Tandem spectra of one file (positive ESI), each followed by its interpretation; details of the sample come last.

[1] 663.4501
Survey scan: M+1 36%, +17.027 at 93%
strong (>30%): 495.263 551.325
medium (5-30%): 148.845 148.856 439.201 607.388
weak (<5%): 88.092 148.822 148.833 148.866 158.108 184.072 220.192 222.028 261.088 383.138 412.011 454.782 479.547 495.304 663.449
[M+H]+ of C42H63O4P; probably Tris(2,4-di-tert-butylphenyl)phosphate, CC(C)(C)c1ccc(OP(=O)(Oc2ccc(C(C)(C)C)cc2C(C)(C)C)Oc2ccc(C(C)(C)C)cc2C(C)(C)C)c(C(C)(C)C)c1 or a near isomer. Class: Organic phosphoric acids and derivatives. Elutes at 0.8 min. Energy setting: 27.
Chance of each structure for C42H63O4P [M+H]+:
  Tris(2,4-di-tert-butylphenyl)phosphate, CC(C)(C)c1ccc(OP(=O)(Oc2ccc(C(C)(C)C)cc2C(C)(C)C)Oc2ccc(C(C)(C)C)cc2C(C)(C)C)c(C(C)(C)C)c1: 0.39
  tris(3,5-ditert-butylphenyl) phosphate, CC(C)(C)c1cc(OP(=O)(Oc2cc(C(C)(C)C)cc(C(C)(C)C)c2)Oc2cc(C(C)(C)C)cc(C(C)(C)C)c2)cc(C(C)(C)C)c1: 0.04
  none of these: 0.57
Annotated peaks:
  439.201 C26H32O4P+
  495.263 C30H40O4P+
  551.325 C34H48O4P+
  607.388 C38H56O4P+ loss of C4H8
  663.449 precursor

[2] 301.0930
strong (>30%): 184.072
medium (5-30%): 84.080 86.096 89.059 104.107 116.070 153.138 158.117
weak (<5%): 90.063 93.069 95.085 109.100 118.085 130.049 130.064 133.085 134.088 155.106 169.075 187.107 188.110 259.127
Low-mass fragments fit 158.117 C8H16NO2+, 153.138 C9H17N2+, 116.070 C5H10NO2+, 104.107 C5H14NO+, 89.059 C4H9O2+, 86.096 C5H12N+, 84.080 C5H10N+. Often a marker: 84.080 (lysine or pipecolate immonium); isomers are possible. Formula candidates: C14H13N4O4+ (63% of fragment height). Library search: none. The spectrum may be mixed. Elutes at 0.7 min. Energy setting: 27.

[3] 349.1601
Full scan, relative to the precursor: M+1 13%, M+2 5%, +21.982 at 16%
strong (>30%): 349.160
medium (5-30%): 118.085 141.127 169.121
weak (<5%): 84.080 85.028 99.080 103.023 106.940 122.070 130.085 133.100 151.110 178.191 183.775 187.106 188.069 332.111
Mass differences fit C6H10O5 to 187.106. Formula candidates: C14H25N2O8+ (74% of fragment height). The first would be C14H24N2O8 as [M+H]+. Under C14H25N2O8+: assigned ions: 188.069 C11H10NO2+, 187.106 C8H15N2O3+, 169.121 C10H17O2+, 151.110 C10H15O+, 141.127 C9H17O+, 133.100 C10H13+, 130.085 C6H12NO2+, 118.085 C5H12NO2+, 99.080 C6H11O+, 85.028 C4H5O2+, 84.080 C5H10N+. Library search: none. Elutes at 0.7 min. Energy setting: 27.

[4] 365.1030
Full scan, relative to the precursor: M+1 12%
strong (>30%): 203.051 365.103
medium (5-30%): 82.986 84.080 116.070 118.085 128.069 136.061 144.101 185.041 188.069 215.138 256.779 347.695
Low-mass fragments fit 136.061 C5H6N5+, 118.085 C5H12NO2+, 116.070 C5H10NO2+, 84.080 C5H10N+. Often a marker: 84.080 (lysine or pipecolate immonium); isomers are possible. Formula candidates: C14H17N6O4S+ (75% of fragment height). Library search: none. Elutes at 0.6 min. Energy setting: 27.

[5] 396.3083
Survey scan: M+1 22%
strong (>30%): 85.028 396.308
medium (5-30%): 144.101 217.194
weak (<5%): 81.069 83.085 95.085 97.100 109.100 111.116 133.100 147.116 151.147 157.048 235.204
Low-mass fragments fit 144.101 C7H14NO2+, 85.028 C4H5O2+. Formula: undetermined. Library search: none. Elutes at 1.6 min. Energy setting: 27.

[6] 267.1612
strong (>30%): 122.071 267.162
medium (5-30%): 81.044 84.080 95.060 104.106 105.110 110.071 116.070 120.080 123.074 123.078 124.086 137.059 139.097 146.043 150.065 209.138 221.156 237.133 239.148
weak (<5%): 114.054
Low-mass fragments fit 139.097 C6H11N4+, 124.086 C6H10N3+, 122.071 C6H8N3+, 120.080 C8H10N+, 110.071 C5H8N3+, 95.060 C5H7N2+, 84.080 C5H10N+, 81.044 C4H5N2+. Often a marker: 120.080 (phenylalanine immonium), 84.080 (lysine or pipecolate immonium); isomers are possible. Formula: undetermined. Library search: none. The spectrum may be mixed. Elutes at 0.6 min. Energy setting: 27.

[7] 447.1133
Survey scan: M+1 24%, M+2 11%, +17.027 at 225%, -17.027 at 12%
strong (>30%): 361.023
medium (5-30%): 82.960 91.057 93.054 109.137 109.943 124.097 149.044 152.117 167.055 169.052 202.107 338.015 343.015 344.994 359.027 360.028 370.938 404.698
Low-mass fragments fit 152.117 C8H14N3+, 93.054 C3H9O3+. Formula: undetermined. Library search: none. Elutes at 0.2 min. Energy setting: 27.

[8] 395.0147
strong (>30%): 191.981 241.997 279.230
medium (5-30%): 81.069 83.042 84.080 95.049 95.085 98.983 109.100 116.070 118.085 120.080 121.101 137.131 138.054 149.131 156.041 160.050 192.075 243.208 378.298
Low-mass fragments fit 149.131 C11H17+, 138.054 C7H8NO2+, 137.131 C10H17+, 121.101 C9H13+, 120.080 C8H10N+, 118.085 C5H12NO2+, 116.070 C5H10NO2+, 109.100 C8H13+, 95.085 C7H11+, 95.049 C6H7O+, 84.080 C5H10N+, 81.069 C6H9+. Often a marker: 84.080 (lysine or pipecolate immonium); isomers are possible. Formula: undetermined. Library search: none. The spectrum may be mixed. Elutes at 0.7 min. Energy setting: 27.

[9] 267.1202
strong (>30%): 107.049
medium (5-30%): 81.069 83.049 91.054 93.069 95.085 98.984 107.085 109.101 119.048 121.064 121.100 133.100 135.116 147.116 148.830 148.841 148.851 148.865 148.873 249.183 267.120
Tentative composition C12H20NaO5+. This spectrum alone may not be enough to confirm it. Elutes at 1.2 min. Energy setting: 27.
Annotated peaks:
  81.069 C6H9+
  83.049 C5H7O+
  91.054 C7H7+
  93.069 C7H9+
  95.085 C7H11+
  107.049 C7H7O+
  107.085 C8H11+
  109.101 C8H13+
  119.048 C8H7O+
  121.064 C8H9O+
  121.100 C9H13+
  133.100 C10H13+
  135.116 C10H15+
  147.116 C11H15+
  267.120 precursor

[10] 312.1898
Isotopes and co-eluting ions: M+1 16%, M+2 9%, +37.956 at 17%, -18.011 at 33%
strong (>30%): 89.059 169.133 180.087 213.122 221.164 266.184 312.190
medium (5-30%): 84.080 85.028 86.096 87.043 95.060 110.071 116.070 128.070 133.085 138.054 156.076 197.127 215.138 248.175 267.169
Ion C15H26N3O4+, likely [M+H]+ of C15H25N3O4; structure open. Elutes at 0.7 min. Energy setting: 27.
Annotated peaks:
  84.080 C5H10N+
  85.028 C4H5O2+
  86.096 C5H12N+
  87.043 C4H7O2+
  95.060 C5H7N2+
  110.071 C5H8N3+
  116.070 C5H10NO2+
  128.070 C6H10NO2+
  138.054 C7H8NO2+
  156.076 C6H10N3O2+
  169.133 C9H17N2O+
  197.127 C10H17N2O2+
  213.122 C10H17N2O3+ loss of C5H9NO
  215.138 C10H19N2O3+ loss of C5H7NO
  221.164 C13H21N2O+ loss of C2H5NO3
  248.175 C14H22N3O+ loss of CH2O2 + H2O
  266.184 C14H24N3O2+ loss of CH2O2
  267.169 C14H23N2O3+ loss of CH3NO
  312.190 precursor

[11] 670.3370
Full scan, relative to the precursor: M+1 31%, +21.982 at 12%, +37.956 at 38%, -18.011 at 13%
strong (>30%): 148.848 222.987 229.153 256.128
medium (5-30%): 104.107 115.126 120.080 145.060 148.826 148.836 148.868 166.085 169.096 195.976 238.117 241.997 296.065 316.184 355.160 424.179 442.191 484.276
Low-mass fragments fit 169.096 C8H13N2O2+, 145.060 C5H9N2O3+, 120.080 C8H10N+, 104.107 C5H14NO+. Often a marker: 120.080 (phenylalanine immonium); isomers are possible. Formula: undetermined. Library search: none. Elutes at 0.6 min. Energy setting: 27.

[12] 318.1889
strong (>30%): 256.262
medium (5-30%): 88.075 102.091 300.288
Low-mass fragments fit 102.091 C5H12NO+, 88.075 C4H10NO+. Formula: undetermined. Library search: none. The spectrum may be mixed. Elutes at 1.1 min. Energy setting: 27.

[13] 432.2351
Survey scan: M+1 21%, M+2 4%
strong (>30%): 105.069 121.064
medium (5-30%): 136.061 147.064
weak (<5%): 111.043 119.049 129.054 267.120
Low-mass fragments fit 136.061 C5H6N5+, 121.064 C8H9O+, 105.069 C8H9+. Formula candidates: C19H34N3O8+ (89% of fragment height); C17H39NO9P+ (89% of fragment height). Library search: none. Elutes at 1.0 min. Energy setting: 27.

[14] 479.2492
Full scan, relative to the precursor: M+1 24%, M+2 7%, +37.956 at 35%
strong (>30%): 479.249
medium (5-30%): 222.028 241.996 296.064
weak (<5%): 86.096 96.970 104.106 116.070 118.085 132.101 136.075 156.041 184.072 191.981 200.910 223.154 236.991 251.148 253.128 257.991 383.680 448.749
Low-mass fragments fit 118.085 C5H12NO2+, 116.070 C5H10NO2+, 104.106 C5H14NO+, 86.096 C5H12N+. Often a marker: 104.106 (choline); isomers are possible. Formula: undetermined. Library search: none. Elutes at 0.7 min. Energy setting: 27.

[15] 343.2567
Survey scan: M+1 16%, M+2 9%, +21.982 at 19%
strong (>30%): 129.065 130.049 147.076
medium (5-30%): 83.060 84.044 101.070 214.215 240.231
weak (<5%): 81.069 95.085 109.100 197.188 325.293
Low-mass fragments fit 147.076 C5H11N2O3+, 130.049 C5H8NO3+, 129.065 C5H9N2O2+, 101.070 C4H9N2O+, 84.044 C4H6NO+, 83.060 C4H7N2+. Formula: undetermined. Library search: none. Elutes at 1.5 min. Energy setting: 27.

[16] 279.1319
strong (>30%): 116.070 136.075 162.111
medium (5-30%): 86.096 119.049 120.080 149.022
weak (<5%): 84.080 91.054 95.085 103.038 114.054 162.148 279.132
Low-mass fragments fit 162.111 C7H16NO3+, 136.075 C8H10NO+, 120.080 C8H10N+, 116.070 C5H10NO2+, 86.096 C5H12N+. Often a marker: 136.075 (tyrosine immonium); isomers are possible. Formula: undetermined. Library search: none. The spectrum may be mixed. Elutes at 0.6 min. Energy setting: 27.

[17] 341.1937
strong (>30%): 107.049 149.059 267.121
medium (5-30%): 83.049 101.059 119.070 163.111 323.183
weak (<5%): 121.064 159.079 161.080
Low-mass fragments fit 163.111 C11H15O+, 119.070 C5H11O3+, 107.049 C7H7O+, 101.059 C5H9O2+, 83.049 C5H7O+. Formula: undetermined. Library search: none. Elutes at 1.1 min. Energy setting: 27.

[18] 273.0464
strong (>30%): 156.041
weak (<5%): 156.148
Formula candidates: C8H17O6S2+ (82% of fragment height). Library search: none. The spectrum may be mixed. Elutes at 0.6 min. Energy setting: 27.

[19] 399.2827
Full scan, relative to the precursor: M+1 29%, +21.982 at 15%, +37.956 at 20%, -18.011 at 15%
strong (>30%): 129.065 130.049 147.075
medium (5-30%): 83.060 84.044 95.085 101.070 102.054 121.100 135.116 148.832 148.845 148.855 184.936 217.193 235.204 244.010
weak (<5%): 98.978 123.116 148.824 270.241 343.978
Low-mass fragments fit 147.075 C5H11N2O3+, 135.116 C10H15+, 130.049 C5H8NO3+, 129.065 C5H9N2O2+, 121.100 C9H13+, 102.054 C4H8NO2+, 101.070 C4H9N2O+, 95.085 C7H11+, 84.044 C4H6NO+, 83.060 C4H7N2+. Formula: undetermined. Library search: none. Elutes at 0.9 min. Energy setting: 27.

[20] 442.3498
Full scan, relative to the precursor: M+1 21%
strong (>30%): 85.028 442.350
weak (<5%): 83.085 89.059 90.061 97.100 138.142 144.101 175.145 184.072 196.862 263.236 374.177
Low-mass fragments fit 144.101 C7H14NO2+, 97.100 C7H13+, 89.059 C4H9O2+, 85.028 C4H5O2+, 83.085 C6H11+. Formula: undetermined. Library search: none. Elutes at 1.2 min. Energy setting: 27.

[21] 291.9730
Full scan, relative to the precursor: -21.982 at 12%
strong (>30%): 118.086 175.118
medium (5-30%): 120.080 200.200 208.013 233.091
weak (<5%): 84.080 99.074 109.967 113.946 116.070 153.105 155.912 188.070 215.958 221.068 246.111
Formula: undetermined. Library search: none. Elutes at 0.7 min. Energy setting: 27.

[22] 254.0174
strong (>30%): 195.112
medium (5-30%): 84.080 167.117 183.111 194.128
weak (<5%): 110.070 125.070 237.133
Formula: undetermined. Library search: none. The spectrum may be mixed. Elutes at 0.7 min. Energy setting: 27.

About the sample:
Source: Helicoverpa armigera
Mass spectrometer: Thermo Fusion Tribrid Orbitrap
Material: whole larvae
Time: mid response (12-24 h)
Method: positive mode
Medium: artificial diet
Treatment: artificial diet (control)
Run details: chromatography: Reversed phase; ACQUITY UPLC HSS T3 (100 x 2.1mm,1.8um)
Dataset: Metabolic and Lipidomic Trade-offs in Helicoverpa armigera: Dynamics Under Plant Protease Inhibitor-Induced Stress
